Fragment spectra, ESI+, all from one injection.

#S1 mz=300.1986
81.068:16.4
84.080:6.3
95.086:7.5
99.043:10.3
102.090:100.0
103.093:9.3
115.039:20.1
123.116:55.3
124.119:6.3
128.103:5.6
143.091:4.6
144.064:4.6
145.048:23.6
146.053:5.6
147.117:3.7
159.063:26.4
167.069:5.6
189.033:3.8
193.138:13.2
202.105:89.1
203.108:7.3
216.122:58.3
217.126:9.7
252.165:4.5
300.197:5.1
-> Probably not a sample metabolite as such: magnesium adduct ion, MgC12H31NO4Na+. Retention 2.6 min.

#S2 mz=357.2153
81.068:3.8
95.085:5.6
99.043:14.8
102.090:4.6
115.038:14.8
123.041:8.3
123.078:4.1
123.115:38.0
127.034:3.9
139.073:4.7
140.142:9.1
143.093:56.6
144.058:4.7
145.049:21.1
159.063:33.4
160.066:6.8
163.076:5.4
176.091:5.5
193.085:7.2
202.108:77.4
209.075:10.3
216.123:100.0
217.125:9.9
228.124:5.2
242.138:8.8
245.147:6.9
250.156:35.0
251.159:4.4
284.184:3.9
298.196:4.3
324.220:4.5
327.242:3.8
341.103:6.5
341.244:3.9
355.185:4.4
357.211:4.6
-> Probably not a sample metabolite as such: magnesium adduct ion, MgC17H34N2O2Cl+. Retention 2.9 min.

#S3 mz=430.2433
84.080:7.7 "C5H10N+ tetrahydropyridinium (piperidine type)"
95.083:2.0
99.043:5.2 "C5H7O2+"
102.090:7.8 "C5H12NO+"
110.096:2.0
115.038:12.3 "C5H7O3+"
116.043:2.2
123.116:16.6 "C9H15+"
151.072:1.8
159.064:42.2 "C7H11O4+"
160.069:5.4
176.088:3.4
179.107:2.0
216.122:100.0 "C10H18NO4+"
217.127:10.6
227.036:2.2
242.133:4.7
353.066:2.2
430.245:7.8 "precursor"
-> [M+H]+ of C21H35NO8, probably COC(=O)CCC(=O)OCCN1C(C)(C)CC(OC(=O)CCC(=O)OC)CC1(C)C. Class: Carboxylic acids and derivatives. Retention 3.0 min.
Ranked candidates for C21H35NO8 [M+H]+: 0.78 COC(=O)CCC(=O)OCCN1C(C)(C)CC(OC(=O)CCC(=O)OC)CC1(C)C | 0.22 something else

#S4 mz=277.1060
119.045:10.4
131.048:14.0 "C9H7O+"
142.075:15.0
145.063:22.2 "C10H9O+"
147.043:22.6 "C9H7O2+"
149.058:17.7 "C9H9O2+"
151.037:12.6 "C8H7O3+"
155.084:14.1 "C12H11+"
157.099:25.3 "C12H13+"
159.043:23.3 "C10H7O2+"
161.058:17.8 "C10H9O2+"
163.071:12.1
171.042:10.8 "C11H7O2+"
173.058:18.5 "C11H9O2+"
175.042:21.6
177.054:100.0 "C10H9O3+"
178.060:11.2
179.068:11.1 "C10H11O3+ loss of C5H6O2"
183.081:15.3
185.094:20.6 "C13H13O+ loss of C2H4O4"
187.076:14.7
189.050:15.8
191.070:18.4 "C11H11O3+ loss of C4H6O2"
193.054:15.7
198.066:14.1
201.053:24.9 "C12H9O3+ loss of C3H8O2"
205.050:15.1
211.076:19.2
213.090:11.9 "C14H13O2+ loss of CH2O2 + H2O"
215.107:23.1
219.064:29.9 "C12H11O4+ loss of C3H6O"
221.045:15.0
223.063:13.5
229.086:11.0 "C14H13O3+ loss of CH4O2"
231.100:25.8 "C14H15O3+ loss of CH2O2"
233.116:18.8 "C14H17O3+ loss of CO2"
-> C15H17O5+; most likely C15H16O5 as [M+H]+. No structure assigned. Retention 3.1 min.
Ranked candidates for C15H16O5 [M+H]+: 0.45 Fuscin, CC1OC(=O)C=C2C3=C(OC(C)(C)CC3)C(=O)C(O)=C21 | 0.08 Secofuscin, CC(C)=CCC1=C(O)C(=O)C(O)=C2C1=CC(=O)OC2C | 0.47 something else

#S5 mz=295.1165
119.049:7.1 "C8H7O+"
145.062:11.7
147.043:64.2 "C9H7O2+"
149.058:8.0 "C9H9O2+"
151.036:19.5
157.101:11.7
159.079:7.7 "C11H11O+"
163.039:8.7
165.053:21.3 "C9H9O3+"
175.038:59.4 "C10H7O3+"
177.053:15.2 "C10H9O3+"
179.032:18.0 "C9H7O4+"
185.095:23.5 "C13H13O+"
187.074:8.4 "C12H11O2+"
189.054:9.7 "C11H9O3+"
191.069:32.4 "C11H11O3+"
192.074:6.1
193.049:100.0 "C10H9O4+"
194.052:11.0
195.079:5.6 "C14H11O+"
203.032:18.5
203.107:6.4 "C13H15O2+ loss of C2H4O4"
205.087:10.3
207.065:6.9 "C11H11O4+ loss of C4H8O2"
207.101:19.9 "C12H15O3+ loss of C3H4O3"
211.058:16.5 "C10H11O5+ loss of C5H8O"
213.089:25.6 "C14H13O2+ loss of CH6O4"
216.078:9.1
221.043:22.2 "C11H9O5+ loss of C4H10O"
231.100:67.9 "C14H15O3+ loss of CH2O2 + H2O"
232.102:9.2
233.116:20.4 "C14H17O3+ loss of CH2O3"
235.060:6.2 "C12H11O5+ loss of C3H8O"
237.106:6.8
249.111:46.4 "C14H17O4+ loss of CH2O2"
250.115:7.2
-> C15H19O6+; most likely C15H18O6 as [M+H]+. No structure assigned. Retention 3.2 min.

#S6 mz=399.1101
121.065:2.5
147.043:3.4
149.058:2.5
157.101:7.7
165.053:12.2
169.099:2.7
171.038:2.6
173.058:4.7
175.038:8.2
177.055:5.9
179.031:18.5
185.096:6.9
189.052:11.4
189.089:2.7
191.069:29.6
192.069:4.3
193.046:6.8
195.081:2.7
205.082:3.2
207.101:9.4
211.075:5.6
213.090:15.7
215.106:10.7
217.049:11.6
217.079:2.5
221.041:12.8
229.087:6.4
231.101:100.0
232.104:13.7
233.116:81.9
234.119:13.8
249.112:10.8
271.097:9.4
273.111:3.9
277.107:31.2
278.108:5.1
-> Small ions: 157.101 C12H13+. Candidate ion formulas, none certain: C20H20N2O5P+, score 0.16. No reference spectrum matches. Retention 3.3 min.

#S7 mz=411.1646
115.038:2.1
131.047:3.7
149.058:2.3
151.043:1.6
159.043:13.6 "C10H7O2+"
163.037:2.0
165.053:2.3
167.069:1.9
173.096:1.7
177.053:49.6 "C10H9O3+"
178.058:4.7
179.068:10.6 "C10H11O3+"
187.037:8.9 "C11H7O3+"
191.069:1.8
193.081:2.0
195.096:2.1
197.045:3.4
205.049:57.7 "C11H9O4+"
206.053:9.5
209.078:4.8 "C11H13O4+"
211.060:4.8 "C10H11O5+"
213.088:1.9
215.103:2.7
223.059:99.4 "C11H11O5+"
224.063:13.8
231.102:3.9
233.118:15.7
234.124:3.7
251.127:5.6 "C14H19O4+"
261.112:14.8 "C15H17O4+"
262.109:1.7
277.107:6.0 "C15H17O5+"
279.122:100.0 "C15H19O5+"
280.126:16.1
281.135:2.0
409.180:1.7
-> C20H27O9+; most likely C20H26O9 as [M+H]+. No structure assigned. Retention 3.3 min.

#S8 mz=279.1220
91.053:1.3
93.068:2.7
103.053:4.0
121.063:1.1
131.047:11.8 "C9H7O+"
132.050:1.6
135.041:1.1
145.064:1.1
147.043:2.0
149.058:12.5 "C9H9O2+"
150.059:1.0
151.041:1.2
159.043:30.5 "C10H7O2+"
160.048:2.1
163.039:6.1 "C9H7O3+"
164.043:1.1
173.058:1.4
177.053:100.0 "C10H9O3+"
178.057:9.7
179.068:8.9 "C10H11O3+"
180.070:1.3
187.037:4.5
187.109:1.5
191.069:2.5
205.048:17.9 "C11H9O4+ loss of C4H10O"
206.051:1.6
215.105:2.5
223.058:11.2 "C11H11O5+ loss of C4H8"
224.064:1.8
233.115:5.4 "C14H17O3+ loss of CH2O2"
234.120:1.2
279.118:1.8 "precursor"
-> C15H19O5+; most likely C15H18O5 as [M+H]+. No structure assigned. Retention 3.4 min.

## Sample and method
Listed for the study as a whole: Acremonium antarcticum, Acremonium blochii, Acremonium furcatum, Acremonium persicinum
Instrument: impact HD
Preparation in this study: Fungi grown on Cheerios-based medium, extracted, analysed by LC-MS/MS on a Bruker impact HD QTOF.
Study design: Fungal isolates from a culture collection were grown on a Cheerios-based medium and profiled by LC-MS/MS for molecular networking. The runs include many fungal isolates, medium-only Cheerios controls, blanks and pooled QC.
Medium: Cheerios-based medium
Method: LC-MS/MS, Bruker impact HD
Data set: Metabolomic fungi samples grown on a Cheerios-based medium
Keywords: Metabolomic, fungi, Microbes, Cheerios
